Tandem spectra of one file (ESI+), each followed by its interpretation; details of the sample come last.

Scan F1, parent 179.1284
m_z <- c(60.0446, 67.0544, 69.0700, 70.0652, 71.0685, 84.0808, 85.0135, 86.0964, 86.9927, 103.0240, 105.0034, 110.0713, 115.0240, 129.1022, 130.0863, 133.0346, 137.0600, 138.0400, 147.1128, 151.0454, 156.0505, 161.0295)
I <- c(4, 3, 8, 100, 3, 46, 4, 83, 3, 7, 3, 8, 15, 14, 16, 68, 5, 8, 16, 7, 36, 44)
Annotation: Tentative composition C9H15N4+. This spectrum alone may not be enough to confirm it. Observed at 0.5 min.
Annotated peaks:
  m/z 110.0713 C5H8N3+ (C4H7N lost)
  m/z 86.0964 C5H12N+ (C4H3N3 lost)
  m/z 84.0808 C5H10N+ (C4H5N3 lost)
  m/z 70.0652 C4H8N+
  m/z 69.0700 C5H9+

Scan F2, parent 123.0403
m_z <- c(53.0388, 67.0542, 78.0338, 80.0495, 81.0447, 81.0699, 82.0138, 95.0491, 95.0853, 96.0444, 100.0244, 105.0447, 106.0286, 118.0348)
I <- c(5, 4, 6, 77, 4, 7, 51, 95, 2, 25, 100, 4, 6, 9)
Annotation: Probably not a sample metabolite as such: magnesium adduct ion, MgC4H7N2O+. Observed at 0.5 min.

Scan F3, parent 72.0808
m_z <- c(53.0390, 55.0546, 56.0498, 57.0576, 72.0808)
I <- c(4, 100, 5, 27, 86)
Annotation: Composition C4H10N+; not identified further. Possibly formed in the source. Observed at 0.5 min.
Annotated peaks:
  m/z 72.0808 precursor
  m/z 56.0498 C3H6N+ (CH4 lost)
  m/z 55.0546 C4H7+ (NH3 lost)

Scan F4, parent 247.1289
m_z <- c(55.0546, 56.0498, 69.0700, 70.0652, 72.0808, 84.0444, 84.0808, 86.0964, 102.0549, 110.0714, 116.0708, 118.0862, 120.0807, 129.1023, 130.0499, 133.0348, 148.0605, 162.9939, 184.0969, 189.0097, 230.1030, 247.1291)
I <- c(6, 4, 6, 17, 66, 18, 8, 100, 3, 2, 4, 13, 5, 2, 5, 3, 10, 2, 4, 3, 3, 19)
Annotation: Likely Val-Glu, CC(C)C(N)C(=O)NC(CCC(=O)O)C(=O)O or a close isomer (C10H18N2O5, [M+H]+). Likely class: Carboxylic acids and derivatives. Observed at 0.6 min.
Annotated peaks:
  m/z 247.1291 precursor
  m/z 184.0969 C9H14NO3+ (CH5NO2 lost)
  m/z 148.0605 C5H10NO4+ (C5H9NO lost)
  m/z 130.0499 C5H8NO3+
  m/z 120.0807 C8H10N+
  m/z 118.0862 C5H12NO2+
  m/z 86.0964 C5H12N+
  m/z 84.0808 C5H10N+
  m/z 84.0444 C4H6NO+
  m/z 72.0808 C4H10N+
  m/z 70.0652 C4H8N+
  m/z 69.0700 C5H9+
  m/z 56.0498 C3H6N+
  m/z 55.0546 C4H7+
Structure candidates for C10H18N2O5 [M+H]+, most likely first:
  Val-Glu, CC(C)C(N)C(=O)NC(CCC(=O)O)C(=O)O, p=70%
  none of these, p=30%

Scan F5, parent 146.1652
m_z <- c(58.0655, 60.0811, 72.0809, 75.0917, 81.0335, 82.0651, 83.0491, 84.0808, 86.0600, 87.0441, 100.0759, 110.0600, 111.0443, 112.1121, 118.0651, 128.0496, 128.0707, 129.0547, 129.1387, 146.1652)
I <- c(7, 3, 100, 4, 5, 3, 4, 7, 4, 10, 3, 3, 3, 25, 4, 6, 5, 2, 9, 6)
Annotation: Tentatively spermidine, NCCCCNCCCN (C7H19N3, [M+H]+). Likely class: Organonitrogen compounds. Observed at 0.6 min.
Annotated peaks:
  m/z 146.1652 precursor
  m/z 129.1387 C7H17N2+ (NH3 lost)
  m/z 75.0917 C3H11N2+ (C4H9N lost)
  m/z 72.0809 C4H10N+ (C3H10N2 lost)
  m/z 58.0655 C3H8N+ (C4H12N2 lost)
Structure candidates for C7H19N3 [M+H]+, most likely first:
  spermidine, NCCCCNCCCN, p=63%
  none of these, p=37%

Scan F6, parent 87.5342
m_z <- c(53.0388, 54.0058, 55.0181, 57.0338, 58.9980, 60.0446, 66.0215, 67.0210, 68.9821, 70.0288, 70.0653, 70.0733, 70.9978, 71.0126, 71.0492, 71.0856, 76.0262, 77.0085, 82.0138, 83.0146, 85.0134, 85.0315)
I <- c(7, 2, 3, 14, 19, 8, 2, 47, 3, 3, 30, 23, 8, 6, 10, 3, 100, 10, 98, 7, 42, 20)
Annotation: Formula: undetermined. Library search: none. Observed at 0.6 min.

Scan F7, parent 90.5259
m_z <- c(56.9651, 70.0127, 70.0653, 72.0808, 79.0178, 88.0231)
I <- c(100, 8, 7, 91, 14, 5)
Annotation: Formula: undetermined. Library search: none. Observed at 0.6 min.

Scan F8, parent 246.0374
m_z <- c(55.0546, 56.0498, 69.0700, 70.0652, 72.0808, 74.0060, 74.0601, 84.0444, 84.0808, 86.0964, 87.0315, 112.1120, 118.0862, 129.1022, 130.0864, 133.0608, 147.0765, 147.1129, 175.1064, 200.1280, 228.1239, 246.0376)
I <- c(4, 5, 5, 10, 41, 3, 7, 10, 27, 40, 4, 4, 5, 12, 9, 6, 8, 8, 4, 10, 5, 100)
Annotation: Low-mass fragments fit 84.0444 C4H6NO+, 74.0601 C3H8NO+, 56.0498 C3H6N+, 55.0546 C4H7+. Commonly read as 84.0444 (glutamate or glutamine fragment), though other structures fit. Formula candidates: C5H13NO8P+, score 0.22; C7H13KNO6+, score 0.11. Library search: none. Observed at 0.6 min.

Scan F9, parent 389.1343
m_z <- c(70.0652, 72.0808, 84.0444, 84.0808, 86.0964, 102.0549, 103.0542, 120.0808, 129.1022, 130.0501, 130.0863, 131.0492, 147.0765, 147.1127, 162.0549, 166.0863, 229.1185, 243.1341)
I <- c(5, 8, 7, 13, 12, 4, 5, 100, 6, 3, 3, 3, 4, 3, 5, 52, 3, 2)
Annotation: Formula candidates: C19H21N2O7+, score 0.83. The first would be C19H20N2O7 as [M+H]+. If C19H21N2O7+: fragments: 166.0863 C9H12NO2+, 162.0549 C9H8NO2+, 147.0765 C5H11N2O3+, 129.1022 C6H13N2O+, 120.0808 C8H10N+, 103.0542 C8H7+, 102.0549 C4H8NO2+, 86.0964 C5H12N+, 84.0808 C5H10N+, 84.0444 C4H6NO+, 72.0808 C4H10N+, 70.0652 C4H8N+. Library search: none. Observed at 0.6 min.

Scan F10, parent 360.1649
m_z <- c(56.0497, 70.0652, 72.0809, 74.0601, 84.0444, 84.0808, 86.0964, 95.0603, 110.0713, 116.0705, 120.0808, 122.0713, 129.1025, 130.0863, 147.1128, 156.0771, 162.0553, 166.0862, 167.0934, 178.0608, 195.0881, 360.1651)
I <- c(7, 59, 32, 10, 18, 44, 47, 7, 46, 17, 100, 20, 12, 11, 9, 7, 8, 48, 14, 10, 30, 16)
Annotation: Tentative composition C17H22N5O4+. Observed at 0.6 min.
Annotated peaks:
  m/z 360.1651 precursor
  m/z 195.0881 C8H11N4O2+
  m/z 178.0608 C8H8N3O2+
  m/z 167.0934 C7H11N4O+
  m/z 166.0862 C9H12NO2+
  m/z 162.0553 C9H8NO2+
  m/z 156.0771 C6H10N3O2+
  m/z 147.1128 C6H15N2O2+
  m/z 130.0863 C6H12NO2+
  m/z 129.1025 C6H13N2O+
  m/z 122.0713 C6H8N3+
  m/z 120.0808 C8H10N+
  m/z 116.0705 C5H10NO2+
  m/z 110.0713 C5H8N3+
  m/z 95.0603 C5H7N2+
  m/z 86.0964 C5H12N+
  m/z 84.0808 C5H10N+
  m/z 84.0444 C4H6NO+
  m/z 74.0601 C3H8NO+
  m/z 72.0809 C4H10N+
  m/z 70.0652 C4H8N+
  m/z 56.0497 C3H6N+
Structure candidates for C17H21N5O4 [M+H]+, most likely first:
  NC(Cc1cnc[nH]1)C(=O)NCC(=O)NC(Cc1ccccc1)C(=O)O, p=17%
  NCC(=O)NC(Cc1c[nH]cn1)C(=O)NC(Cc1ccccc1)C(=O)O, p=13%
  none of these, p=70%

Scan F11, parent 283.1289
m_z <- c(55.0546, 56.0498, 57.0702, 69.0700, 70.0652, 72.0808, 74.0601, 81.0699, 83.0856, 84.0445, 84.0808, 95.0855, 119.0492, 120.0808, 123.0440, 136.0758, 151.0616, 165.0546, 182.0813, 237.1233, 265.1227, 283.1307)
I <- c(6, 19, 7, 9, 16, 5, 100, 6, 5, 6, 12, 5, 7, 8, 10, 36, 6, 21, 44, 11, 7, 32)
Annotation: Likely Thr-Tyr, CC(O)C(N)C(=O)NC(Cc1ccc(O)cc1)C(=O)O or a close isomer (C13H18N2O5, [M+H]+). Likely class: Carboxylic acids and derivatives. Observed at 0.6 min.
Annotated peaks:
  m/z 283.1307 precursor
  m/z 237.1233 C12H17N2O3+ (CH2O2 lost)
  m/z 182.0813 C9H12NO3+
  m/z 165.0546 C9H9O3+
  m/z 136.0758 C8H10NO+
  m/z 123.0440 C7H7O2+
  m/z 120.0808 C8H10N+
  m/z 119.0492 C8H7O+
  m/z 95.0855 C7H11+
  m/z 84.0808 C5H10N+
  m/z 84.0445 C4H6NO+
  m/z 83.0856 C6H11+
  m/z 81.0699 C6H9+
  m/z 74.0601 C3H8NO+
  m/z 72.0808 C4H10N+
  m/z 70.0652 C4H8N+
  m/z 69.0700 C5H9+
  m/z 57.0702 C4H9+
  m/z 56.0498 C3H6N+
  m/z 55.0546 C4H7+
Structure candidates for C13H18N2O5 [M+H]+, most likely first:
  Thr-Tyr, CC(O)C(N)C(=O)NC(Cc1ccc(O)cc1)C(=O)O, p=74%
  none of these, p=26%

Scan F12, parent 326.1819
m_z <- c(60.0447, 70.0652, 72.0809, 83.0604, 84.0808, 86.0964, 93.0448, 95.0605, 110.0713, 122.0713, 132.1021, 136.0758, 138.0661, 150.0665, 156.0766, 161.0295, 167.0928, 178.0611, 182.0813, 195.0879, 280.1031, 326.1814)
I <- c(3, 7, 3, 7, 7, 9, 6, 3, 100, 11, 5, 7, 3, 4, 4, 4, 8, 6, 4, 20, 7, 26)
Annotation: Likely formula C14H23N5O4 ([M+H]+, ion C14H24N5O4+). Likely class: Polypeptides. Observed at 0.6 min.
Annotated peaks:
  m/z 326.1814 precursor
  m/z 195.0879 C8H11N4O2+
  m/z 182.0813 C9H12NO3+
  m/z 178.0611 C8H8N3O2+
  m/z 167.0928 C7H11N4O+
  m/z 136.0758 C8H10NO+
  m/z 132.1021 C6H14NO2+
  m/z 122.0713 C6H8N3+
  m/z 110.0713 C5H8N3+
  m/z 93.0448 C5H5N2+
  m/z 86.0964 C5H12N+
  m/z 84.0808 C5H10N+
  m/z 83.0604 C4H7N2+
  m/z 70.0652 C4H8N+
Structure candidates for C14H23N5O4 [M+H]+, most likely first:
  CC(C)CC(NC(=O)CNC(=O)C(N)Cc1cnc[nH]1)C(=O)O, p=6%
  CCC(C)C(NC(=O)CNC(=O)C(N)Cc1cnc[nH]1)C(=O)O, p=5%
  none of these, p=89%

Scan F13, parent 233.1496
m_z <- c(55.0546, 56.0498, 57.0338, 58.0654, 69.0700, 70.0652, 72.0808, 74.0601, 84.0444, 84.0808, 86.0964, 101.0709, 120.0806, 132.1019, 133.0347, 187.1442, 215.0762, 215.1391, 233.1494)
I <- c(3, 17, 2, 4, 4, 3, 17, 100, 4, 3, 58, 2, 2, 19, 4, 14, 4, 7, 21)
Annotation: Likely formula C10H20N2O4 ([M+H]+, ion C10H21N2O4+). Likely class: Carboxylic acids and derivatives. Observed at 0.6 min.
Annotated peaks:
  m/z 233.1494 precursor
  m/z 215.1391 C10H19N2O3+ (H2O lost)
  m/z 187.1442 C9H19N2O2+ (CH2O2 lost)
  m/z 132.1019 C6H14NO2+
  m/z 86.0964 C5H12N+
  m/z 74.0601 C3H8NO+
  m/z 72.0808 C4H10N+
  m/z 56.0498 C3H6N+
Structure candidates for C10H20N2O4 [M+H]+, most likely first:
  Threonylleucine, CC(C)CC(NC(=O)C(N)C(C)O)C(=O)O, p=30%
  Thr-Ile, CCC(C)C(NC(=O)C(N)C(C)O)C(=O)O, p=10%
  none of these, p=60%

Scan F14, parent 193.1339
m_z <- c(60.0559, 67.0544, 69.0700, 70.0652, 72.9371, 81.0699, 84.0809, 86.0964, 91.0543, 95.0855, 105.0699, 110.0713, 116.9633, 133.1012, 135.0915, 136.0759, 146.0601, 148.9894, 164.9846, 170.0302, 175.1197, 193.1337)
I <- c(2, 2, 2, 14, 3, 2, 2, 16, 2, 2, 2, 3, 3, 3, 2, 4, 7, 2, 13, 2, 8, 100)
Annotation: Tentative composition C11H17N2O+. Observed at 0.6 min.
Annotated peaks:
  m/z 193.1337 precursor
  m/z 136.0759 C8H10NO+ (C3H7N lost)
  m/z 135.0915 C8H11N2+ (C3H6O lost)
  m/z 133.1012 C10H13+ (CH4N2O lost)
  m/z 105.0699 C8H9+ (C3H8N2O lost)
  m/z 95.0855 C7H11+ (C4H6N2O lost)
  m/z 91.0543 C7H7+
  m/z 86.0964 C5H12N+
  m/z 84.0809 C5H10N+
  m/z 81.0699 C6H9+
  m/z 70.0652 C4H8N+
  m/z 69.0700 C5H9+
  m/z 67.0544 C5H7+
Structure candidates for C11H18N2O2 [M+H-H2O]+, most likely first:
  Cyclo(proline-leucine), CC(C)CC1NC(=O)C2CCCN2C1=O, p=15%
  none of these, p=85%

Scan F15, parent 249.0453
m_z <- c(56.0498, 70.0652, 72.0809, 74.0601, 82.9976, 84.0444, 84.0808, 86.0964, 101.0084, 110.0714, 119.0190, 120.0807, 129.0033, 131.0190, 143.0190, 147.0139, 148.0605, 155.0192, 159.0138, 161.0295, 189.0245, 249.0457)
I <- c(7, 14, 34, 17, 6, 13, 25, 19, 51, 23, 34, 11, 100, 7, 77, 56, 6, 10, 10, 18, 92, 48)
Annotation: Precursor loses C2H4O2 to 189.0245. Low-mass fragments fit 56.0498 C3H6N+. Formula: undetermined. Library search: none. Observed at 0.6 min.

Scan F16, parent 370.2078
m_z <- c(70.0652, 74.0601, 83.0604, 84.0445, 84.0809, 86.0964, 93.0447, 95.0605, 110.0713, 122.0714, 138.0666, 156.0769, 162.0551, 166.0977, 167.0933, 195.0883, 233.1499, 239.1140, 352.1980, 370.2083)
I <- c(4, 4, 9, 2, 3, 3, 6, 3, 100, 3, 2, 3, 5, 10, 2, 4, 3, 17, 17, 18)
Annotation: Tentatively CC(C)CC(N)C(=O)NC(C(=O)NC(Cc1cnc[nH]1)C(=O)O)C(C)O or a related isomer (C16H27N5O5, [M+H]+). Likely class: Polypeptides. Observed at 0.6 min.
Annotated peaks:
  m/z 370.2083 precursor
  m/z 352.1980 C16H26N5O4+ (H2O lost)
  m/z 239.1140 C10H15N4O3+
  m/z 166.0977 C8H12N3O+
  m/z 162.0551 C9H8NO2+
  m/z 110.0713 C5H8N3+
  m/z 93.0447 C5H5N2+
  m/z 83.0604 C4H7N2+
  m/z 74.0601 C3H8NO+

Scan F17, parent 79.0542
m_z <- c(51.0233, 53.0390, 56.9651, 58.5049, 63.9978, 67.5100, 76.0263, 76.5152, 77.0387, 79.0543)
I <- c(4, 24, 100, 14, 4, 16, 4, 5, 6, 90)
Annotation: Composition C6H7+; not identified further. Possibly formed in the source. Some main peaks are unassigned, so the spectrum may be mixed. Observed at 0.7 min.

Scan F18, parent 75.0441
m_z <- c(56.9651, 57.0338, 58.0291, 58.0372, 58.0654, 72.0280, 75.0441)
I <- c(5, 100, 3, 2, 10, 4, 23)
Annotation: Likely formula C3H6O2 ([M+H]+, ion C3H7O2+). Observed at 0.7 min.
Annotated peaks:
  m/z 75.0441 precursor
  m/z 57.0338 C3H5O+ (H2O lost)
Structure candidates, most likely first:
  propionate, CCC(=O)O as [M+H]+, p=21%
  Reuterin, O=CCCO as [M+H]+, p=13%
  Hydroxyacetone, CC(=O)CO as [M+H]+, p=11%
  Glycerol, OCC(O)CO as [M+H-H2O]+, p=5%
  none of these, p=50%

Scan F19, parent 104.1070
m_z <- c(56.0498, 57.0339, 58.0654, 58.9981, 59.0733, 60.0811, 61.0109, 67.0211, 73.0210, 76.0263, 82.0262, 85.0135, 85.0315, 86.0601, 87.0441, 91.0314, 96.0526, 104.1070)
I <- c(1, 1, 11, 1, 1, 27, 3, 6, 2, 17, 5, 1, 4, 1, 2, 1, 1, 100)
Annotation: [M]+ of C5H14NO: Choline, C[N+](C)(C)CCO. Likely class: Organonitrogen compounds. This scan alone may not settle the call. Observed at 0.7 min.
Annotated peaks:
  m/z 104.1070 precursor
  m/z 60.0811 C3H10N+ protonated trimethylamine
  m/z 58.0654 C3H8N+ dimethyliminium
  m/z 56.0498 C3H6N+ (C2H8O lost)
Structure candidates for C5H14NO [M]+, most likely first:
  Choline, C[N+](C)(C)CCO, p=90%
  none of these, p=10%

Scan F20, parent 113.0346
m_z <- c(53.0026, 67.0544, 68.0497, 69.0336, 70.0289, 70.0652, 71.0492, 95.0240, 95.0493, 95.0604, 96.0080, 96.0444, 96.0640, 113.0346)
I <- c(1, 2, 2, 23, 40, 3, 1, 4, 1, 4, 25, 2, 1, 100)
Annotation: Tentatively Uracil, O=c1cc[nH]c(=O)[nH]1 or a related isomer (C4H4N2O2, [M+H]+). Likely class: Diazines. Observed at 0.7 min.
Annotated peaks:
  m/z 113.0346 precursor
  m/z 96.0080 C4H2NO2+ (NH3 lost)
  m/z 95.0240 C4H3N2O+ (H2O lost)
  m/z 70.0289 C3H4NO+ (HNCO lost)
Structure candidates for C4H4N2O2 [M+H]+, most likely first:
  Uracil, O=c1cc[nH]c(=O)[nH]1, p=44%
  none of these, p=56%

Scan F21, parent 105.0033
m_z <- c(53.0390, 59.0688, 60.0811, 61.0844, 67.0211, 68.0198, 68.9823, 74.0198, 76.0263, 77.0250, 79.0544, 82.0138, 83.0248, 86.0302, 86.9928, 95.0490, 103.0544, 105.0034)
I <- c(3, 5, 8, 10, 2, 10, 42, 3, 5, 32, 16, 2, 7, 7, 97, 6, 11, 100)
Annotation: Precursor loses H2O to 86.9928, 2 H2O to 68.9823. Formula: undetermined. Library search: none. Observed at 0.7 min.

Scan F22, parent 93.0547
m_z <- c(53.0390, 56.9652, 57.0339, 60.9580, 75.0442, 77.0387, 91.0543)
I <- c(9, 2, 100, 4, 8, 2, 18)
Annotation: Tentatively Glycerol, OCC(O)CO (C3H8O3, [M+H]+). Likely class: Organooxygen compounds. Observed at 0.7 min.
Annotated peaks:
  m/z 75.0442 C3H7O2+ (H2O lost)
  m/z 57.0339 C3H5O+ (2 H2O lost)
Structure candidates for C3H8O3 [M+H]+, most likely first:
  Glycerol, OCC(O)CO, p=57%
  none of these, p=43%

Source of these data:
Species: Mus musculus
Mass spectrometer: Q Exactive
Material: colon contents
Time: 89 days post infection
Method: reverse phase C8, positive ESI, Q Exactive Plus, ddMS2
Treatment: Trypanosoma cruzi infection
Study: Mice GIMap Large-Intestine Positive
